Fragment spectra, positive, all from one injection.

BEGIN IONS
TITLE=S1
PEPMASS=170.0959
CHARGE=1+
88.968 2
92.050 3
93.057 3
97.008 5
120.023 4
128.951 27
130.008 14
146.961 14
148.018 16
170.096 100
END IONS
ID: Tentative composition C12H12N+. May be an in-source fragment. It comes off at 292 s.

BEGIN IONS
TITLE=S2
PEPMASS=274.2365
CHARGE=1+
73.028 13 C3H5O2+
88.076 11 C4H10NO+
113.071 12
134.081 3 C5H12NO3+
161.030 4
202.216 14 C12H28NO+ (C3H4O2 lost)
210.952 4
228.232 37 C14H30NO+ (CH2O2 lost)
256.263 36
274.237 100 C15H32NO3+ precursor
END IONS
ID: C15H32NO3+; most likely C15H31NO3 as [M+H]+. No structure assigned. Class: Carboxylic acids and derivatives. Estimated probability 0.70. It comes off at 293 s.
Chance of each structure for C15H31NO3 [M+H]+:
  CCCCCCCCCCCNC(C(=O)O)C(C)O: 43%
  2-(dodecylamino)-3-hydroxypropanoic acid, CCCCCCCCCCCCNC(CO)C(=O)O: 4%
  CCCCCCCCCCCN(CCO)CC(=O)O (in silico): 4%
  other: 49%

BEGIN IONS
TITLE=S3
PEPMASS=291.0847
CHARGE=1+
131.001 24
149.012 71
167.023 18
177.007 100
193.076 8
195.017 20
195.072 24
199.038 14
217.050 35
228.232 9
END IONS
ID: Reads as metal adduct ion. Estimated probability 0.55. It comes off at 293 s.

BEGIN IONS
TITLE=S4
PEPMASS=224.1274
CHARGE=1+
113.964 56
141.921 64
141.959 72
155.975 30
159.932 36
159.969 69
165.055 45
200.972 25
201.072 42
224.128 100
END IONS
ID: Tentative composition C12H18NO3+. This spectrum alone may not be enough to confirm it. Some main peaks are unassigned, so the spectrum may be mixed. It comes off at 293 s.

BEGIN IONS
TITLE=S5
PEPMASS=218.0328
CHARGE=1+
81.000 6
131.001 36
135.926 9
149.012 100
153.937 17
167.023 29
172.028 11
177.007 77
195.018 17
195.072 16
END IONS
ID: Reads as metal adduct ion. Estimated probability 0.84. It comes off at 295 s.

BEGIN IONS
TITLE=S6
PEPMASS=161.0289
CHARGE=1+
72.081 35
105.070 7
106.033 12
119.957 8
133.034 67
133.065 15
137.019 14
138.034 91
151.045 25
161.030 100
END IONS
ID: Probably not a sample metabolite as such: magnesium adduct ion, MgC4H9O5+. Estimated probability 0.55. It comes off at 295 s.

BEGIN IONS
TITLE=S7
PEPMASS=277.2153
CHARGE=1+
81.070 26 C6H9+
93.070 29 C7H9+
107.086 26 C8H11+
115.087 32
121.101 26 C9H13+
135.117 39 C10H15+
193.076 100
219.092 26
235.169 37 C15H23O2+ (C3H6 lost)
277.216 72 C18H29O2+ precursor
END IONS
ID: Composition C18H29O2+; not identified further. Estimated probability 1.00. It comes off at 296 s.

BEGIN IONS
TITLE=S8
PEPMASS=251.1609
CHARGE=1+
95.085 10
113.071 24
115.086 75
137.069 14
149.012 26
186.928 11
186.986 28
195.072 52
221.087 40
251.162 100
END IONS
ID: Low-mass fragments fit 115.086 C5H11N2O+, 95.085 C7H11+. It comes off at 297 s.

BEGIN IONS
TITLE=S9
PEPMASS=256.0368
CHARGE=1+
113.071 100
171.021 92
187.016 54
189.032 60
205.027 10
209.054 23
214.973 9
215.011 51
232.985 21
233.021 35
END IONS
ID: Low-mass fragments fit 113.071 C5H9N2O+. It comes off at 297 s.

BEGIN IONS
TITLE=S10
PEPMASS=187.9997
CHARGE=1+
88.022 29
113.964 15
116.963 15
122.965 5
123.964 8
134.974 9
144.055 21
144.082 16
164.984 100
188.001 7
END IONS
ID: Reads as inorganic or metal-containing ion. Estimated probability 0.80. It comes off at 300 s.

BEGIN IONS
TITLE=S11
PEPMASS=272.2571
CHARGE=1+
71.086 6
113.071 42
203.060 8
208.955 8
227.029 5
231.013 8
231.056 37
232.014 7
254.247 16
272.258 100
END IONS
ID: C16H34NO2+; most likely C16H33NO2 as [M+H]+. No structure assigned. It comes off at 301 s.

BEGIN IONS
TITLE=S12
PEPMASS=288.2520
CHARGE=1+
88.076 20 C4H10NO+
118.086 61 C5H12NO2+
130.086 24 C6H12NO2+
132.102 23 C6H14NO2+
193.076 17
206.980 25
222.993 20
223.995 15
224.990 43
288.253 100 C16H34NO3+ precursor
END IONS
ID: Tentative composition C16H34NO3+. Estimated probability 0.56. It comes off at 301 s.
Chance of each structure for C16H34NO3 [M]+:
  CCCCCCCCC=C[N+](CCO)(CCO)CCO (in silico): 18%
  other: 82%

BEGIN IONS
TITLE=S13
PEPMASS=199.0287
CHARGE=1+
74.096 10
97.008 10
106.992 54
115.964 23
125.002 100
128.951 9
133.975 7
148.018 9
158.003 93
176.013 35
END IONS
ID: Reads as inorganic or metal-containing ion. This scan alone may not settle the call. Estimated probability 0.78. It comes off at 302 s.

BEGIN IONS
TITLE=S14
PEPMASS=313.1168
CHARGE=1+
84.960 16
102.970 2
189.054 2
199.039 35 C12H7O3+
217.049 100 C12H9O4+ (C5H8N2 lost)
235.060 11
240.065 7 C14H10NO3+ (C3H7NO lost)
248.899 2
END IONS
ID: Tentative composition C17H17N2O4+. This ion alone may not settle the call. Estimated probability 0.67. It comes off at 302 s.

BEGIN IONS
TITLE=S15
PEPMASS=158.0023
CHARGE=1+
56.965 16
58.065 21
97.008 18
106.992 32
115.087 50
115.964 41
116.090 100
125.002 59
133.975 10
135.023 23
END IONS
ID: Probably not a sample metabolite as such: calcium adduct ion, CaC6H4N3+. Estimated probability 0.63. It comes off at 304 s.

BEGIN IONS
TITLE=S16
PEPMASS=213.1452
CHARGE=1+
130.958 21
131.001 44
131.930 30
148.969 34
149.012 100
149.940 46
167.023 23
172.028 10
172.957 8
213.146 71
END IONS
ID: Reads as inorganic or metal-containing ion. This scan alone may not settle the call. Estimated probability 0.78. It comes off at 306 s.

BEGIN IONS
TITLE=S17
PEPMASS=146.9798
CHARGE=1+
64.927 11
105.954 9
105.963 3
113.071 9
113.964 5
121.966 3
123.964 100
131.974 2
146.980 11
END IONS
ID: Reads as inorganic or metal-containing ion. Estimated probability 0.80. It comes off at 307 s.

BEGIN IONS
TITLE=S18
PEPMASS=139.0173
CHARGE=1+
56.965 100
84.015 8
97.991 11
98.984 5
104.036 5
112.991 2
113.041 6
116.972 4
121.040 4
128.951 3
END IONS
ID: Probably not a sample metabolite as such: calcium adduct ion, CaC4H7N2O+. Estimated probability 0.92. It comes off at 309 s.

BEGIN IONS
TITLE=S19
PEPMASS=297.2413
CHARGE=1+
67.054 27 C5H7+
81.070 62 C6H9+
95.085 56 C7H11+
109.101 38 C8H13+
113.071 27
121.101 39 C9H13+
201.072 100
215.011 34
234.040 39
279.232 28 C18H31O2+ (H2O lost)
END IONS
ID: Composition C18H33O3+; not identified further. Estimated probability 1.00. It comes off at 309 s.

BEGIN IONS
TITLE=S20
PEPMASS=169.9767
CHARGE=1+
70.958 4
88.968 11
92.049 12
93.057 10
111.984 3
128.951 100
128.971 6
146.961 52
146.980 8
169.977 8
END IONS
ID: Reads as inorganic or metal-containing ion. Estimated probability 0.80. It comes off at 310 s.

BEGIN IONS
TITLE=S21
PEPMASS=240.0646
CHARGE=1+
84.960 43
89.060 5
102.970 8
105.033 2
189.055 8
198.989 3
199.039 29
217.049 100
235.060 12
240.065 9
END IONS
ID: Probably not a sample metabolite as such: calcium adduct ion, CaC8H14N3O3+. Estimated probability 0.84. It comes off at 311 s.

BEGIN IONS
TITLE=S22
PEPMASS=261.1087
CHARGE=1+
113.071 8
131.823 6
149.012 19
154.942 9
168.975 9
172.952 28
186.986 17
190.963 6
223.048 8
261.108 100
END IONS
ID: Low-mass fragments fit 113.071 C5H9N2O+. It comes off at 312 s.

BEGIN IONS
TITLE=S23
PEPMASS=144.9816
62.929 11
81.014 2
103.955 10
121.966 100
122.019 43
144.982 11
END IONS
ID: Reads as inorganic or metal-containing ion. Estimated probability 0.80. It comes off at 312 s.

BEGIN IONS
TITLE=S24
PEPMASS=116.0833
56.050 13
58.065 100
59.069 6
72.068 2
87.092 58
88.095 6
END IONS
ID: Low-mass fragments fit 58.065 C3H8N+, 56.050 C3H6N+. It comes off at 312 s.

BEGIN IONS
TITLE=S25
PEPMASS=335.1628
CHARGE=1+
135.023 16
161.038 4
173.039 25
191.050 5
243.116 11 C19H15+ (C3H8O3 lost)
249.128 5 C18H17O+ (C4H6O2 lost)
261.127 100 C19H17O+ (C3H6O2 lost)
269.134 4
279.138 7 C19H19O2+ (C3H4O lost)
284.143 5
END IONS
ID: Tentative composition C22H23O3+. Estimated probability 0.51. It comes off at 313 s.

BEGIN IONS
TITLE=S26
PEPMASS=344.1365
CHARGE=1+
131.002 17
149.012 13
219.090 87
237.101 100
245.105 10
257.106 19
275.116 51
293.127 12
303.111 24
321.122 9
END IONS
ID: Reads as metal adduct ion. Estimated probability 0.73. It comes off at 313 s.

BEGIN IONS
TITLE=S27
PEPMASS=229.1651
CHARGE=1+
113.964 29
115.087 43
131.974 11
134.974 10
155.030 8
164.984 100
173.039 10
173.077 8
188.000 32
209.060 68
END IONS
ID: Composition C10H21N4O2+; not identified further. This scan alone may not settle the call. Some main peaks are unassigned, so the spectrum may be mixed. It comes off at 314 s.

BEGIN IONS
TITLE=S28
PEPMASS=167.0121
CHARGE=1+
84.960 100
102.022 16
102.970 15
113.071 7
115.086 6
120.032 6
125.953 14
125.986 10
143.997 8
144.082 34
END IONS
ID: Probably not a sample metabolite as such: calcium adduct ion, CaC5H7N2O2+. Estimated probability 0.60. It comes off at 317 s.

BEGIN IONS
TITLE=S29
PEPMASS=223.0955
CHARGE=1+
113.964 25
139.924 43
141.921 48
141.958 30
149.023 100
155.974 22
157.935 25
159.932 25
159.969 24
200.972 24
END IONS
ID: C12H15O4+; most likely C12H14O4 as [M+H]+. No structure assigned. Some main peaks are unassigned, so the spectrum may be mixed. It comes off at 319 s.

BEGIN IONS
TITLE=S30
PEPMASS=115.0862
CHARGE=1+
56.050 3 C3H6N+ (C2H5NO lost)
58.065 22 C3H8N+ (C2H3NO lost)
87.092 14 C4H11N2+ (CO lost)
115.086 100 C5H11N2O+ precursor
END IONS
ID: [M+H]+ of C5H10N2O; best candidate, uncertain: 1,3-Dimethyl-2-imidazolidinone, CN1CCN(C)C1=O. Estimated probability 0.68. It comes off at 319 s.
Chance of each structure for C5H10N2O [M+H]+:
  1,3-Dimethyl-2-imidazolidinone, CN1CCN(C)C1=O: 68%
  1-methylpiperazin-2-one, CN1CCNCC1=O: 7%
  other: 25%

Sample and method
Organism: Varecia variegata
Acquired on: Q Exactive
Study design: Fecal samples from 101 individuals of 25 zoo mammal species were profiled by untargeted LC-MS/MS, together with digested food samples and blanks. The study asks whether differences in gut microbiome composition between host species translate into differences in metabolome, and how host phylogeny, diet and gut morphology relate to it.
Method: LC-MS/MS, Q Exactive, DDA
Material: feces
Extract: 50% methanol
Data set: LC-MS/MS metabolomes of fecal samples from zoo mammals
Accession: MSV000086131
